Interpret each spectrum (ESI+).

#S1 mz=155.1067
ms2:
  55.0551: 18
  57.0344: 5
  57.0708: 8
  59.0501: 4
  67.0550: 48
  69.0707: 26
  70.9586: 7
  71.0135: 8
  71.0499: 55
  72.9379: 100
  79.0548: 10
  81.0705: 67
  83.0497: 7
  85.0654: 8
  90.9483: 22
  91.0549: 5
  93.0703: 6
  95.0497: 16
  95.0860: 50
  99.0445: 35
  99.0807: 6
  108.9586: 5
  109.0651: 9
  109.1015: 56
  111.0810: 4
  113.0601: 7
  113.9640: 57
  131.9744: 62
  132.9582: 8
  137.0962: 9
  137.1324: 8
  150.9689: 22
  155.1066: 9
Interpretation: C9H15O2+; most likely C9H14O2 as [M+H]+. No structure assigned. Energy setting: 27.5.
Peaks: 155.1066 precursor; 137.0962 C9H13O+ (H2O lost); 113.0601 C6H9O2+ (C3H6 lost); 111.0810 C7H11O+ (C2H4O lost); 109.1015 C8H13+ (CH2O2 lost); 109.0651 C7H9O+ (C2H6O lost); 99.0807 C6H11O+ (C3H4O lost); 99.0445 C5H7O2+ (C4H8 lost); 95.0860 C7H11+ (C2H4O2 lost); 95.0497 C6H7O+ (C3H8O lost); 93.0703 C7H9+ (C2H6O2 lost); 91.0549 C7H7+ (C2H8O2 lost); 85.0654 C5H9O+ (C4H6O lost); 83.0497 C5H7O+ (C4H8O lost); 81.0705 C6H9+ (C3H6O2 lost); 79.0548 C6H7+ (C3H8O2 lost); 71.0499 C4H7O+ (C5H8O lost); 71.0135 C3H3O2+ (C6H12 lost); 69.0707 C5H9+ (C4H6O2 lost); 67.0550 C5H7+ (C4H8O2 lost); 59.0501 C3H7O+ (C6H8O lost); 57.0708 C4H9+ (C5H6O2 lost); 57.0344 C3H5O+ (C6H10O lost); 55.0551 C4H7+

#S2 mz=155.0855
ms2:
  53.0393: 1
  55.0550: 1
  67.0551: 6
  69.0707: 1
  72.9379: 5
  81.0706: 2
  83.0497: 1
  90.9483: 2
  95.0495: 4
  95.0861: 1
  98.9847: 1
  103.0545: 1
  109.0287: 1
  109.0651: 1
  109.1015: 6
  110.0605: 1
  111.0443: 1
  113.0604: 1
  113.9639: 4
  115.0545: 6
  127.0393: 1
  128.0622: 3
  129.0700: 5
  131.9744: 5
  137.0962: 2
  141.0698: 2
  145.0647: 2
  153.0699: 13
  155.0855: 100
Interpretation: Composition C12H11+; not identified further. Energy setting: 27.5.

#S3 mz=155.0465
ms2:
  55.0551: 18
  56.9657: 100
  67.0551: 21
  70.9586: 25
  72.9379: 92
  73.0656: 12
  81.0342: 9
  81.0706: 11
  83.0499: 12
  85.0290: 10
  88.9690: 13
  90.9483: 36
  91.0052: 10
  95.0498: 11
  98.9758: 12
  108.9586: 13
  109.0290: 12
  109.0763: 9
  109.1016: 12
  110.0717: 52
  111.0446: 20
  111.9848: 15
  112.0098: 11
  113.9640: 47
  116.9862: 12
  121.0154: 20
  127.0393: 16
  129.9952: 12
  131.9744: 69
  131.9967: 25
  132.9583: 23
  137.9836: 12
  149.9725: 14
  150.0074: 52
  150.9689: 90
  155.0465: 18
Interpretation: Fragments with one fitting formula: 127.0393 C6H7O3+, 111.0446 C6H7O2+, 109.0290 C6H5O2+, 85.0290 C4H5O2+, 83.0499 C5H7O+, 81.0342 C5H5O+, 73.0656 C4H9O+. No confident formula. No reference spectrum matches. Energy setting: 27.5.

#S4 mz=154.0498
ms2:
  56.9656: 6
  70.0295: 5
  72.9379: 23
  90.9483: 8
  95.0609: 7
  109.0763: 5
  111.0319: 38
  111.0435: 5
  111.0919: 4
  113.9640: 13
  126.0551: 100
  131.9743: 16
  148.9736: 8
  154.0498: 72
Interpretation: C7H8NO3+; most likely C7H7NO3 as [M+H]+. No structure assigned. Energy setting: 27.5.
Peaks: 154.0498 precursor; 126.0551 C6H8NO2+ (CO lost); 111.0435 C6H7O2+ (HNCO lost); 111.0319 C5H5NO2+•; 70.0295 C3H4NO+ (C4H4O2 lost)

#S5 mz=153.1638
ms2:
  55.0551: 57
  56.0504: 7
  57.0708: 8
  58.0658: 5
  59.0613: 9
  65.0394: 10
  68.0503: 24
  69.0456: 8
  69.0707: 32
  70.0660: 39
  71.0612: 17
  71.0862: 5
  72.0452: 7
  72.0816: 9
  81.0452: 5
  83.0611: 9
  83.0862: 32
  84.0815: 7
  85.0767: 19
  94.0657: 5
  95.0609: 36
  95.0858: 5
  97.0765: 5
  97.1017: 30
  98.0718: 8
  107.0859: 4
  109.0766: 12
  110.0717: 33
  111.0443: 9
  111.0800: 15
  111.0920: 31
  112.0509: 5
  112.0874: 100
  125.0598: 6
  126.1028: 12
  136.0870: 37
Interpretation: Neutral losses: C4H8 to 97.1017. Fragments with one fitting formula: 97.1017 C7H13+, 83.0862 C6H11+. No confident formula. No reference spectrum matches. Energy setting: 27.5.

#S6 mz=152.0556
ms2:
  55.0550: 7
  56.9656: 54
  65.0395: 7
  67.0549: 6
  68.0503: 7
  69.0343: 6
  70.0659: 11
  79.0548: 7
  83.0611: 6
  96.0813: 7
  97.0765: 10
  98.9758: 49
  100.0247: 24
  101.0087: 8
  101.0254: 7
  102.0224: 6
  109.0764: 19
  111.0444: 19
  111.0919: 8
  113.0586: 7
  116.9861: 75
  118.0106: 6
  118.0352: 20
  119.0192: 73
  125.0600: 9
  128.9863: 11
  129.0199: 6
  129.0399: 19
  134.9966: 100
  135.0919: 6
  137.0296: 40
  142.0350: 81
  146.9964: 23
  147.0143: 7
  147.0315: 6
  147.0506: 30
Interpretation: Fragments with one fitting formula: 97.0765 C5H9N2+, 83.0611 C4H7N2+. No confident formula. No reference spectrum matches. Energy setting: 27.5.

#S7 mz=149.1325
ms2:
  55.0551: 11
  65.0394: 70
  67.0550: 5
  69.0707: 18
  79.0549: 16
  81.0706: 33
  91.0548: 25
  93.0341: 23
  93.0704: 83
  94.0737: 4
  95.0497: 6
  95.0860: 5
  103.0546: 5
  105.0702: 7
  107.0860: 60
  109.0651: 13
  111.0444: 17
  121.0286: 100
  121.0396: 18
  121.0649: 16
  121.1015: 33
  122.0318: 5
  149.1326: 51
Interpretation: Composition C11H17+; not identified further. Energy setting: 27.5.
Peaks: 149.1326 precursor; 121.1015 C9H13+ (C2H4 lost); 107.0860 C8H11+ (C3H6 lost); 105.0702 C8H9+ (C3H8 lost); 95.0860 C7H11+ (C4H6 lost); 93.0704 C7H9+ (C4H8 lost); 91.0548 C7H7+ (C4H10 lost); 81.0706 C6H9+ (C5H8 lost); 79.0549 C6H7+ (C5H10 lost); 69.0707 C5H9+ (C6H8 lost); 67.0550 C5H7+ (C6H10 lost); 65.0394 C5H5+ (C6H12 lost); 55.0551 C4H7+ (C7H10 lost)

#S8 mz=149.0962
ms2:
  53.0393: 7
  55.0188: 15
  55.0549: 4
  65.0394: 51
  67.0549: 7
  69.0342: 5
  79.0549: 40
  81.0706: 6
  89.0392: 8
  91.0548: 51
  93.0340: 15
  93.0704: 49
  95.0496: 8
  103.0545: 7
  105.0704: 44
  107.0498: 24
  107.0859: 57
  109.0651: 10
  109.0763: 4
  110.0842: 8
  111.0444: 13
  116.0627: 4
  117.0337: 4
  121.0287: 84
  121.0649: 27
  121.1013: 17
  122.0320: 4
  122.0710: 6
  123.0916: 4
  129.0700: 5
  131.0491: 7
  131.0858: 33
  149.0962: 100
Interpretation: Composition C10H13O+; not identified further. Energy setting: 27.5.
Peaks: 149.0962 precursor; 131.0858 C10H11+ (H2O lost); 121.1013 C9H13+ (CO lost); 121.0649 C8H9O+ (C2H4 lost); 109.0651 C7H9O+ (C3H4 lost); 107.0859 C8H11+ (C2H2O lost); 107.0498 C7H7O+ (C3H6 lost); 105.0704 C8H9+ (C2H4O lost); 103.0545 C8H7+ (C2H6O lost); 95.0496 C6H7O+ (C4H6 lost); 93.0704 C7H9+ (C3H4O lost); 93.0340 C6H5O+ (C4H8 lost); 91.0548 C7H7+ (C3H6O lost); 89.0392 C7H5+ (C3H8O lost); 81.0706 C6H9+ (C4H4O lost); 79.0549 C6H7+ (C4H6O lost); 69.0342 C4H5O+ (C6H8 lost); 67.0549 C5H7+ (C5H6O lost); 65.0394 C5H5+ (C5H8O lost); 55.0549 C4H7+ (C6H6O lost); 55.0188 C3H3O+ (C7H10 lost); 53.0393 C4H5+ (C6H8O lost)

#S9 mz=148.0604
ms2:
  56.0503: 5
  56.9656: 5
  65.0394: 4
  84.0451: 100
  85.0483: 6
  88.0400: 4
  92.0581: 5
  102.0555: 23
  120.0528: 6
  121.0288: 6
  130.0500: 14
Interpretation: Likely glutamic acid, NC(CCC(=O)O)C(=O)O (C5H9NO4, [M+H]+). Class: Carboxylic acids and derivatives. Energy setting: 27.5.
Peaks: 130.0500 C5H8NO3+ (H2O lost); 102.0555 C4H8NO2+ (CH2O2 lost); 88.0400 C3H6NO2+ (C2H4O2 lost); 84.0451 C4H6NO+ (CH2O2 + H2O lost); 56.0503 C3H6N+ (C2H4O4 lost)
Structure candidates for C5H9NO4 [M+H]+, most likely first: glutamic acid, NC(CCC(=O)O)C(=O)O: 0.90; other: 0.10

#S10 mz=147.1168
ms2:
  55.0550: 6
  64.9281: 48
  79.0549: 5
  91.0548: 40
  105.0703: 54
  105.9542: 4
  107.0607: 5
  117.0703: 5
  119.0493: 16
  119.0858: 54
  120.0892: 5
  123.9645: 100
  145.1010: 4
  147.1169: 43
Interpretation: Tentative composition C11H15+. Energy setting: 27.5.

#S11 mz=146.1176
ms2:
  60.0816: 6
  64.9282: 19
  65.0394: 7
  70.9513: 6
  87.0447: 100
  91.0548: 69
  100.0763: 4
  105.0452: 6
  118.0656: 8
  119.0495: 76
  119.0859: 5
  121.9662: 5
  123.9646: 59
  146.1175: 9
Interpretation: Likely Acetylcholine, CC(=O)OCC[N+](C)(C)C (C7H16NO2, [M]+). Some main peaks are unassigned, so the spectrum may be mixed. Energy setting: 27.5.

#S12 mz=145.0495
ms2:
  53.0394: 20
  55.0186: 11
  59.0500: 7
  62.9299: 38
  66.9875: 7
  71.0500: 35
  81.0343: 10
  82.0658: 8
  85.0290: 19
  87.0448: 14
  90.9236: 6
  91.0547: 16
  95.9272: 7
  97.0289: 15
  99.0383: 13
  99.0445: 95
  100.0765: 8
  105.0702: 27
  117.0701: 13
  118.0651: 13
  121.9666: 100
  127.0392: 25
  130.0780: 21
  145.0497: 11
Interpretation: Composition C6H9O4+; not identified further. Energy setting: 27.5.

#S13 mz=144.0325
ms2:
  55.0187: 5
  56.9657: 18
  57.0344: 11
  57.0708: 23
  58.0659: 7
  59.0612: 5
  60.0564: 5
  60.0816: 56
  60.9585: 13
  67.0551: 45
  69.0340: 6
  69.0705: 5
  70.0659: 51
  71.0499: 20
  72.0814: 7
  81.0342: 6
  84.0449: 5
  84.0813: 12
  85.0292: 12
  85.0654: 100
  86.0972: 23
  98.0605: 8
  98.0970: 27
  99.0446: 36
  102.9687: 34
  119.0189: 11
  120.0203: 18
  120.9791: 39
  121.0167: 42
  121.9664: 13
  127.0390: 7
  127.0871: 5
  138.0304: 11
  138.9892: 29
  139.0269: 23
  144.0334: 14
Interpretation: Fragments with one fitting formula: 81.0342 C5H5O+, 69.0705 C5H9+, 69.0340 C4H5O+. No confident formula. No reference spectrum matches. Energy setting: 27.5.

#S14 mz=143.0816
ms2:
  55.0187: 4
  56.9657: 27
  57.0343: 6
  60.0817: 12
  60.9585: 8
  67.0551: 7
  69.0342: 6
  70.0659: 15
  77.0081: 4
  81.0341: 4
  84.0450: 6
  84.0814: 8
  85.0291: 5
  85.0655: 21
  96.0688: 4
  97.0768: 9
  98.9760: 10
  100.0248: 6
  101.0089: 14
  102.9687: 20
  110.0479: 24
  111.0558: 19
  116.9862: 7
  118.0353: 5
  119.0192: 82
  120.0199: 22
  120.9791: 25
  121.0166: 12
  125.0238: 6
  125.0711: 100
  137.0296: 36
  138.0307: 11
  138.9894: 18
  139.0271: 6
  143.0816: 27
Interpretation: C6H11N2O2+; most likely C6H10N2O2 as [M+H]+. No structure assigned. Energy setting: 27.5.

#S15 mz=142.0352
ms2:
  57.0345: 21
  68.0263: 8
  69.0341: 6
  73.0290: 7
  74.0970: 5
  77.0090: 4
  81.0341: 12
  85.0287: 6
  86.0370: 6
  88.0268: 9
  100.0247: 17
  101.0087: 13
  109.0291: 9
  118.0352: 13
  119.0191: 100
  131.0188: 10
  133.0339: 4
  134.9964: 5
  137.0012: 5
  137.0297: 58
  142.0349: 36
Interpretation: Likely magnesium adduct ion: MgC4H8NO3+. Energy setting: 27.5.

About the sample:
Organism listed for the study: Solidago canadensis
Mass spectrometer: Q Exactive
Title: Reference metabolome of Solidago canadensis, several tissues, redundant spectra removed
